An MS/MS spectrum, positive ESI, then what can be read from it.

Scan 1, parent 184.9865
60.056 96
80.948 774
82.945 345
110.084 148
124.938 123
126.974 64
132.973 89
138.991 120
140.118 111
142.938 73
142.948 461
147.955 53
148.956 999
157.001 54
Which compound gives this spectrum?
Likely inorganic or metal-containing ion. tR 14 s.

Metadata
Organism: Homo sapiens
Mass spectrometer: Q Exactive
Study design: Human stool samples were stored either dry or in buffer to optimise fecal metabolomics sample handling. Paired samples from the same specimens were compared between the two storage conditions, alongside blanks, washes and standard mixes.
Method: C18 RP UHPLC positive, Q Exactive
Material: stool
Treatment: stored in buffer
Project: Neurogerm Core buffer-stored samples.
